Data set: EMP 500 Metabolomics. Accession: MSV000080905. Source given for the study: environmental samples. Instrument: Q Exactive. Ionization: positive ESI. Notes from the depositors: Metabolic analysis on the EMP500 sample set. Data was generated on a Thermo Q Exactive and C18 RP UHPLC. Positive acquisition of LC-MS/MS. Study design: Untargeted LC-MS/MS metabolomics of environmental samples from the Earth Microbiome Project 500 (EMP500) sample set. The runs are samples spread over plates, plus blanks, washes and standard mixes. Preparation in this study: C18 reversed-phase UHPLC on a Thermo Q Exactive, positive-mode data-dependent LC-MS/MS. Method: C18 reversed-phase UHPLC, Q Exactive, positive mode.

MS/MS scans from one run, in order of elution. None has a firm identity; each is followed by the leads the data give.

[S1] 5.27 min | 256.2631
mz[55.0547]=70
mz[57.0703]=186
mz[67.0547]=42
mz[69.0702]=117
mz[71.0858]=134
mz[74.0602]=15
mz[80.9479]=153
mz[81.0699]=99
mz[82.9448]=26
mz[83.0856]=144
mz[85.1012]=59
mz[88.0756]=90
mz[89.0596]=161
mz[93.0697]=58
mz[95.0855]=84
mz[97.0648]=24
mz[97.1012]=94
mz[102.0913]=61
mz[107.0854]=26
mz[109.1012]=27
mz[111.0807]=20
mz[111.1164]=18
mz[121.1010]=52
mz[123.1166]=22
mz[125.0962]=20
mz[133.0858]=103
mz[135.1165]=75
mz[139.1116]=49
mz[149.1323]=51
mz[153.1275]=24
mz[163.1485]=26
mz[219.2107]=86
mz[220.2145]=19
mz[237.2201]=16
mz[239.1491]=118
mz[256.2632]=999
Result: Likely formula C16H33NO ([M+H]+, ion C16H34NO+).
Assigned peaks: 256.2632 = C16H34NO+ (precursor) | 139.1116 = C9H15O+ | 135.1165 = C10H15+ | 125.0962 = C8H13O+ | 123.1166 = C9H15+ | 121.1010 = C9H13+ | 111.1164 = C8H15+ | 111.0807 = C7H11O+ | 109.1012 = C8H13+ | 107.0854 = C8H11+ | 102.0913 = C5H12NO+ | 97.1012 = C7H13+ | 97.0648 = C6H9O+ | 95.0855 = C7H11+ | 93.0697 = C7H9+ | 88.0756 = C4H10NO+ | 85.1012 = C6H13+ | 83.0856 = C6H11+ | 81.0699 = C6H9+ | 74.0602 = C3H8NO+ | 71.0858 = C5H11+ | 69.0702 = C5H9+ | 67.0547 = C5H7+ | 57.0703 = C4H9+ | 55.0547 = C4H7+
Ranked candidates for C16H33NO [M+H]+: Palmitamide, CCCCCCCCCCCCCCCC(N)=O (0.22) | other (0.78)

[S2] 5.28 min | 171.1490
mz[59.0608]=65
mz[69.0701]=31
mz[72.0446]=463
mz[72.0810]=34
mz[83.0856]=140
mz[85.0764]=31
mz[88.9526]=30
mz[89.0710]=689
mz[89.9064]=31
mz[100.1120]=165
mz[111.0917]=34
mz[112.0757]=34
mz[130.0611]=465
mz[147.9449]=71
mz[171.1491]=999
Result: Likely formula C9H18N2O ([M+H]+, ion C9H19N2O+).
Assigned peaks: 171.1491 = C9H19N2O+ (precursor) | 112.0757 = C6H10NO+ (loss of C3H9N) | 111.0917 = C6H11N2+ (loss of C3H8O) | 100.1120 = C6H14N+ (loss of C3H5NO) | 89.0710 = C3H9N2O+ (loss of C6H10) | 85.0764 = C4H9N2+ (loss of C5H10O) | 83.0856 = C6H11+ (loss of C3H8N2O) | 72.0810 = C4H10N+ (loss of C5H9NO) | 72.0446 = C3H6NO+ (loss of C6H13N) | 69.0701 = C5H9+ | 59.0608 = C2H7N2+
Ranked candidates for C9H18N2O [M+H]+: 3-amino-N-cyclohexylpropanamide, NCCC(=O)NC1CCCCC1 (0.21) | 3-amino-N-(1-methylcyclopentyl)propanamide, CC1(NC(=O)CCN)CCCC1 (0.05) | 2-amino-N-cyclohexylpropanamide, CC(N)C(=O)NC1CCCCC1 (0.03) | 3-Cyclohexyl-1,1-dimethylurea, CN(C)C(=O)NC1CCCCC1 (0.03) | other (0.68)

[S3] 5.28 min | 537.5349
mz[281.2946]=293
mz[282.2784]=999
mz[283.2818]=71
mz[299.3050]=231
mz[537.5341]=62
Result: Tentatively N-[2-(hexadecanoylamino)ethyl]hexadecanamide, CCCCCCCCCCCCCCCC(=O)NCCNC(=O)CCCCCCCCCCCCCCC or a related isomer (C34H68N2O2, [M+H]+). Class: Fatty Acyls.
Assigned peaks: 537.5341 = C34H69N2O2+ (precursor) | 299.3050 = C18H39N2O+ | 282.2784 = C18H36NO+ | 281.2946 = C18H37N2+
Ranked candidates for C34H68N2O2 [M+H]+: N-[2-(hexadecanoylamino)ethyl]hexadecanamide, CCCCCCCCCCCCCCCC(=O)NCCNC(=O)CCCCCCCCCCCCCCC (0.68) | other (0.32)

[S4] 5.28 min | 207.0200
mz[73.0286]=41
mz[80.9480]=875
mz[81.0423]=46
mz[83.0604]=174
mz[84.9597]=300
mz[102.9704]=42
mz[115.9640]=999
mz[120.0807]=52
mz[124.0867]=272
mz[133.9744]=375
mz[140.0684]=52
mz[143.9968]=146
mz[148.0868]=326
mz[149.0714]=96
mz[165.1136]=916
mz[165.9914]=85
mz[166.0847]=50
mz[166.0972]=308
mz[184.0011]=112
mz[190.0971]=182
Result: Not annotated.

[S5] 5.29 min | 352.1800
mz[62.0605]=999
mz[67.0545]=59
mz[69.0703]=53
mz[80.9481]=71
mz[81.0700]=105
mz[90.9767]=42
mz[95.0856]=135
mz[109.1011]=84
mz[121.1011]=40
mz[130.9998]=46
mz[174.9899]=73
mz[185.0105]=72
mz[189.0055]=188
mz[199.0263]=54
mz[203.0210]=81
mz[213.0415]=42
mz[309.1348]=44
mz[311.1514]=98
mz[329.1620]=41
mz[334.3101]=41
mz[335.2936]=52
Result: Likely metal adduct ion. A better scan would help confirm this.

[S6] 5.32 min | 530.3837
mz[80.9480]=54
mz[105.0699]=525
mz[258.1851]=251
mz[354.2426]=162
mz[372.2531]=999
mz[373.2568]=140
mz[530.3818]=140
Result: Tentative composition C32H52NO5+.
Assigned peaks: 530.3818 = C32H52NO5+ (precursor) | 372.2531 = C23H34NO3+ | 354.2426 = C23H32NO2+ | 258.1851 = C17H24NO+ | 105.0699 = C8H9+

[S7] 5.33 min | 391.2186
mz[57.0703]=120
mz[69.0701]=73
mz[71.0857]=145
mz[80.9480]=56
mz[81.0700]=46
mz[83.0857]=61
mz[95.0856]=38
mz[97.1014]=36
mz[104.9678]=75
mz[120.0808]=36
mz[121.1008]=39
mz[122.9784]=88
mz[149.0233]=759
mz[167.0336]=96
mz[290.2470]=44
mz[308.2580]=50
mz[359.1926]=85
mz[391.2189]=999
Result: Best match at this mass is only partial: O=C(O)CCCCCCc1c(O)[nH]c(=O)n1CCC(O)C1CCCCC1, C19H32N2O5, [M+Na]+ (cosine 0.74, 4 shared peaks). Mass differences fit CH4O to 359.1926. By mass alone: 121.1008 C9H13+, 83.0857 C6H11+, 81.0700 C6H9+, 71.0857 C5H11+, 69.0701 C5H9+, 57.0703 C4H9+.

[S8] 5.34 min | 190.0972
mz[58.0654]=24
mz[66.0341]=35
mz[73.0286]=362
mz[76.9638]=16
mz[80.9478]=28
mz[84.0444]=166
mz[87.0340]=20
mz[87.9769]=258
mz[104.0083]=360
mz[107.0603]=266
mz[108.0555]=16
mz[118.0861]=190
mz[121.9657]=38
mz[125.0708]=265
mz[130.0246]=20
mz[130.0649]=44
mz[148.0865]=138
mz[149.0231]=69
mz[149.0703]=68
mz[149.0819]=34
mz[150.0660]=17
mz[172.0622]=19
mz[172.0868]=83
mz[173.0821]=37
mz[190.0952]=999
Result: Mass differences fit H2O to 172.0868, C2H2O to 148.0865. By mass alone: 172.0868 C10H10N3+, 148.0865 C8H10N3+, 130.0649 C9H8N+, 107.0603 C6H7N2+, 84.0444 C4H6NO+, 66.0341 C4H4N+, 58.0654 C3H8N+. Possible markers: 84.0444 (glutamate or glutamine fragment).

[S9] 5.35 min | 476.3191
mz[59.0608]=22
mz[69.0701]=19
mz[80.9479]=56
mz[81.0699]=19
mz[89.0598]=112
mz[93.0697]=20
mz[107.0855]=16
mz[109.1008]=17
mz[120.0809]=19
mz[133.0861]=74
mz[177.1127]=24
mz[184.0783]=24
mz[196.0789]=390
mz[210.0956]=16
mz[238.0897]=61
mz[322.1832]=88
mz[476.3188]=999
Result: Tentative composition C22H47NNaO8+. Another ion of the same compound would help confirm this.

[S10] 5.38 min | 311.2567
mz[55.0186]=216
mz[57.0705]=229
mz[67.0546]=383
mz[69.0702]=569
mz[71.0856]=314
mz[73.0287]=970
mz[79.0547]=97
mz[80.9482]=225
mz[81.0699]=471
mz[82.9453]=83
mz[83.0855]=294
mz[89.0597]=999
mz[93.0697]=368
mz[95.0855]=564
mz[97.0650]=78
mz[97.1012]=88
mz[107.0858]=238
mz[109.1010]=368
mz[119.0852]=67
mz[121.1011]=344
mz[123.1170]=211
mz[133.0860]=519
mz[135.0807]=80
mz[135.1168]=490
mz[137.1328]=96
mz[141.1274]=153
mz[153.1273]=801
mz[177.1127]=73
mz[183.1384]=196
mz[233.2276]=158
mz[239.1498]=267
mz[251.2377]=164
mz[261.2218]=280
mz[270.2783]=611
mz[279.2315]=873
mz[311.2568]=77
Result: A weak lead: FA 18:2;O methyl ester, C19H34O3, [M+H]+.
Assigned peaks: 311.2568 = C19H35O3+ (precursor) | 279.2315 = C18H31O2+ (loss of CH4O) | 261.2218 = C18H29O+ (loss of CH6O2) | 251.2377 = C17H31O+ (loss of C2H4O2) | 183.1384 = C11H19O2+ | 153.1273 = C10H17O+ | 141.1274 = C9H17O+ | 137.1328 = C10H17+ | 135.1168 = C10H15+ | 135.0807 = C9H11O+ | 123.1170 = C9H15+ | 121.1011 = C9H13+ | 119.0852 = C9H11+ | 109.1010 = C8H13+ | 107.0858 = C8H11+ | 97.1012 = C7H13+ | 97.0650 = C6H9O+ | 95.0855 = C7H11+ | 93.0697 = C7H9+ | 83.0855 = C6H11+ | 81.0699 = C6H9+ | 79.0547 = C6H7+ | 73.0287 = C3H5O2+ | 71.0856 = C5H11+ | 69.0702 = C5H9+ | 67.0546 = C5H7+ | 57.0705 = C4H9+ | 55.0186 = C3H3O+

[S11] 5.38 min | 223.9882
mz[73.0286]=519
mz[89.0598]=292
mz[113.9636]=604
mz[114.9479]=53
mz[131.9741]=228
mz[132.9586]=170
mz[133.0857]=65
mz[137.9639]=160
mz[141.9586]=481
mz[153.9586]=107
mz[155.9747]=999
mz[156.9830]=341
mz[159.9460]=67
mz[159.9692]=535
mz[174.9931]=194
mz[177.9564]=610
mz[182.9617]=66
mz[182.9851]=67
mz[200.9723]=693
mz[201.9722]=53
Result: Likely inorganic or metal-containing ion.

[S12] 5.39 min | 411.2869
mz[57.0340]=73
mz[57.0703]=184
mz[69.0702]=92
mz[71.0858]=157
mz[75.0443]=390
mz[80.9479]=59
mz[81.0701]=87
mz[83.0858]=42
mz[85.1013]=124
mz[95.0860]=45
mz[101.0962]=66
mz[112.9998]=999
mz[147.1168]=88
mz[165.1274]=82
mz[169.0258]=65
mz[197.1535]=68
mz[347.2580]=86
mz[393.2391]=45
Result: Tentatively mlpa(O-16:0), CCCCCCCCCCCCCCCCOCC(O)COP(=O)(O)OC or a related isomer (C20H43O6P, [M+H]+). Class: Glycerophospholipids.
Assigned peaks: 197.1535 = C12H21O2+ | 169.0258 = C4H10O5P+ | 165.1274 = C11H17O+ | 147.1168 = C11H15+ | 112.9998 = CH6O4P+ | 101.0962 = C6H13O+ | 95.0860 = C7H11+ | 85.1013 = C6H13+ | 83.0858 = C6H11+ | 81.0701 = C6H9+ | 75.0443 = C3H7O2+ | 71.0858 = C5H11+ | 69.0702 = C5H9+ | 57.0703 = C4H9+ | 57.0340 = C3H5O+
Ranked candidates for C20H43O6P [M+H]+: mlpa(O-16:0), CCCCCCCCCCCCCCCCOCC(O)COP(=O)(O)OC (0.60) | other (0.40)

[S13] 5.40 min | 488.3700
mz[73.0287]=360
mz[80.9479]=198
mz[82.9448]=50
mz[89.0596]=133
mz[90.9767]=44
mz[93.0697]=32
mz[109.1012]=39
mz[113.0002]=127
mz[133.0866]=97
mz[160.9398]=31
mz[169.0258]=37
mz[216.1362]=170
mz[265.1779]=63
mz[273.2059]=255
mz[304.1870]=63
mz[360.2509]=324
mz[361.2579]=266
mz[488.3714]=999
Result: By mass alone: 133.0866 C6H13O3+, 109.1012 C8H13+, 93.0697 C7H9+, 89.0596 C4H9O2+, 73.0287 C3H5O2+. Possible markers: 133.0866 (polyethylene glycol unit), 89.0596 (polyethylene glycol unit).

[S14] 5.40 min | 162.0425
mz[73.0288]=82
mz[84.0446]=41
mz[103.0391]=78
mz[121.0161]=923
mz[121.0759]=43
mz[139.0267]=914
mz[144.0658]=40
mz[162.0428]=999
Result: Likely calcium adduct ion: CaC2H10N4O2+.

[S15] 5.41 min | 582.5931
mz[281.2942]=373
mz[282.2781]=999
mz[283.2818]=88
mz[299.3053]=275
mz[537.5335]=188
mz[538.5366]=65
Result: Tentatively N-[2-(hexadecanoylamino)ethyl]octadecanamide, CCCCCCCCCCCCCCCCCC(=O)NCCNC(=O)CCCCCCCCCCCCCCC or a related isomer (C36H72N2O2, [M+NH4]+).
Assigned peaks: 537.5335 = C34H69N2O2+ (loss of C2H7N) | 299.3053 = C18H39N2O+ | 282.2781 = C18H36NO+ | 281.2942 = C18H37N2+
Ranked candidates for C36H72N2O2 [M+NH4]+: N-[2-(hexadecanoylamino)ethyl]octadecanamide, CCCCCCCCCCCCCCCCCC(=O)NCCNC(=O)CCCCCCCCCCCCCCC (0.52) | other (0.48)

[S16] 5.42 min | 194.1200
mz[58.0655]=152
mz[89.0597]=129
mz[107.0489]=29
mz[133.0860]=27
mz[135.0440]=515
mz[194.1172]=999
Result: Likely formula C11H15NO2 ([M+H]+, ion C11H16NO2+).
Assigned peaks: 194.1172 = C11H16NO2+ (precursor) | 135.0440 = C8H7O2+ (loss of C3H9N) | 107.0489 = C7H7O+ (loss of C4H9NO) | 58.0655 = C3H8N+
